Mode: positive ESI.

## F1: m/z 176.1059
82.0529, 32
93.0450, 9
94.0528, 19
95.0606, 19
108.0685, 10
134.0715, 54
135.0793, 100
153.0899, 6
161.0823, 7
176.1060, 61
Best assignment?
Ion formula probably C11H14NO+. This spectrum alone may not be enough to confirm it. Retention time: 6.5 min.

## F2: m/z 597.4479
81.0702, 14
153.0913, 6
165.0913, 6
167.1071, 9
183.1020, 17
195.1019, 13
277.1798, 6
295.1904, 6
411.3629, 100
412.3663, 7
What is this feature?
Fragments with one fitting formula: 81.0702 C6H9+. Tentative formulas, best first: C38H61O5+ 0.12. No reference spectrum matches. Retention time: 6.5 min.

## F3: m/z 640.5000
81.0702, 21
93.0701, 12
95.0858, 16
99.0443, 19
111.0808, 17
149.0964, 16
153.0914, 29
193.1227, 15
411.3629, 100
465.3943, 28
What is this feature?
Fragments with one fitting formula: 111.0808 C7H11O+, 95.0858 C7H11+, 93.0701 C7H9+, 81.0702 C6H9+. Formula: undetermined. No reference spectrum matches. Retention time: 6.5 min.

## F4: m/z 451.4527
57.0705, 62 = C4H9+
67.0547, 33 = C5H7+
69.0703, 48 = C5H9+
71.0860, 40 = C5H11+
81.0703, 72 = C6H9+
83.0859, 62 = C6H11+
95.0858, 100 = C7H11+
97.1014, 54 = C7H13+
109.1014, 56 = C8H13+
123.1170, 37 = C9H15+
Annotation?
Ion formula probably C30H59O2+. Estimated probability 0.70. Retention time: 6.5 min.

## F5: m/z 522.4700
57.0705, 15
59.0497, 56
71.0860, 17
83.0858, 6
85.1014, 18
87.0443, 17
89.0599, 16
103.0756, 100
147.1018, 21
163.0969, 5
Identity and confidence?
Fragments with one fitting formula: 89.0599 C4H9O2+, 87.0443 C4H7O2+, 85.1014 C6H13+, 83.0858 C6H11+, 71.0860 C5H11+, 59.0497 C3H7O+, 57.0705 C4H9+. Formula: undetermined. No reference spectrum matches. Retention time: 6.5 min.

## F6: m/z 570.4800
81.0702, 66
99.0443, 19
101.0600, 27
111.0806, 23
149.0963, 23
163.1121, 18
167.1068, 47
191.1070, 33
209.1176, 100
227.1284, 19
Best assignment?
Fragments with one fitting formula: 101.0600 C5H9O2+, 81.0702 C6H9+. Formula: undetermined. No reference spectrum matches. Retention time: 6.5 min.

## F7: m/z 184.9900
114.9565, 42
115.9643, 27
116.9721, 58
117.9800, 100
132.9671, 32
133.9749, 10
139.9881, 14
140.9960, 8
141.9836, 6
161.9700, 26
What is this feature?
Likely inorganic or metal-containing ion. Estimated probability 0.80. Retention time: 6.5 min.

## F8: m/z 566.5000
57.0705, 16 = C4H9+
59.0497, 62 = C3H7O+
71.0860, 19 = C5H11+
83.0858, 5 = C6H11+
85.1015, 20 = C6H13+
87.0443, 22 = C4H7O2+
89.0599, 23
103.0756, 100 = C5H11O2+
147.1018, 26 = C7H15O3+
163.0968, 5 = C7H15O4+
What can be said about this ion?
Ion formula probably C31H68NO7+. Estimated probability 0.57. Retention time: 6.5 min.
Structure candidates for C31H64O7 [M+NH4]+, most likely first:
CCCCCCCCCCCCCCCCCCOCCOCCOCCOCCOCCOCCOC 0.28
none of these 0.72

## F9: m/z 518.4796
57.0705, 15 = C4H9+
71.0861, 11 = C5H11+
87.0445, 16 = C4H7O2+
89.0599, 12
95.0857, 17 = C7H11+
121.1013, 11
237.2229, 15 = C16H29O+
255.2321, 100 = C16H31O2+
265.2534, 13 = C18H33O+
283.2630, 65 = C18H35O2+
What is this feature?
Ion formula probably C30H64NO5+. Estimated probability 0.59. Retention time: 6.5 min.

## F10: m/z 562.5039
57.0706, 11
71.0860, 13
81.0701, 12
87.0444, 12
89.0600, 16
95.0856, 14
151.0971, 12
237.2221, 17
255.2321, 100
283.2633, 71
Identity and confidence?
Tentative formulas, best first: C32H68NO6+ 0.62. The first would be C32H64O6 as [M+NH4]+. Assuming C32H68NO6+: fragments: 283.2633 C18H35O2+, 255.2321 C16H31O2+, 237.2221 C16H29O+, 151.0971 C6H15O4+, 95.0856 C7H11+, 87.0444 C4H7O2+, 81.0701 C6H9+, 71.0860 C5H11+, 57.0706 C4H9+. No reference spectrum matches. Retention time: 6.5 min.

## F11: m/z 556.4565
81.0702, 31 = C6H9+
87.0443, 58 = C4H7O2+
101.0599, 14 = C5H9O2+
109.1015, 15 = C8H13+
149.0963, 24 = C10H13O+
163.1120, 17 = C11H15O+
167.1071, 22 = C10H15O2+
191.1069, 26 = C12H15O2+
209.1176, 100 = C12H17O3+
521.4208, 82 = C32H57O5+
Annotation?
C32H62NO6+; most likely C32H58O6 as [M+NH4]+. No structure assigned. Estimated probability 0.83. Retention time: 6.5 min.

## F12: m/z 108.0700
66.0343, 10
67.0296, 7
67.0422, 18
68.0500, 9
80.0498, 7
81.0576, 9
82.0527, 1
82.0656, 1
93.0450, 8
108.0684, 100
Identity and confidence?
Fragments with one fitting formula: 93.0450 C5H5N2+, 80.0498 C5H6N+, 68.0500 C4H6N+, 67.0296 C3H3N2+, 66.0343 C4H4N+. Formula: undetermined. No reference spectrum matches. Retention time: 6.5 min.

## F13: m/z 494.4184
55.0549, 24 = C4H7+
79.0547, 18 = C6H7+
99.0443, 100 = C5H7O2+
105.0702, 43 = C8H9+
119.0858, 26 = C9H11+
133.1015, 94
147.1170, 37 = C11H15+
157.1017, 23 = C12H13+
175.1121, 57 = C12H15O+
193.1227, 75 = C12H17O2+
What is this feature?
C30H56NO4+; most likely C30H52O4 as [M+NH4]+. No structure assigned. Estimated probability 0.81. Retention time: 6.5 min.

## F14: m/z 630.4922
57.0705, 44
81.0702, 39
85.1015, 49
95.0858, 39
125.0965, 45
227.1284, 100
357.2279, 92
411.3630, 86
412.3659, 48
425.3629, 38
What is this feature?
Fragments with one fitting formula: 95.0858 C7H11+, 85.1015 C6H13+, 81.0702 C6H9+, 57.0705 C4H9+. Formula: undetermined. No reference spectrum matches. Retention time: 6.5 min.

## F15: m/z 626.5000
57.0341, 68 = C3H5O+
81.0702, 67 = C6H9+
95.0858, 89 = C7H11+
99.0443, 58 = C5H7O2+
109.1012, 59 = C8H13+
121.1013, 50
149.0964, 100 = C10H13O+
167.1071, 79 = C10H15O2+
183.1023, 59 = C10H15O3+
293.1750, 96 = C17H25O4+
Best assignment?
Ion formula probably C36H68NO7+. Estimated probability 0.67. Retention time: 6.5 min.

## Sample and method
Organism or sample type: Homo sapiens
Mass spectrometer: Q Exactive
Sample: method: C18 positive ESI, Q Exactive; extract: ethanol-water (9:1); clinical group: healthy; material: oral cavity
Dataset: Amerindians UrbanizationGradient
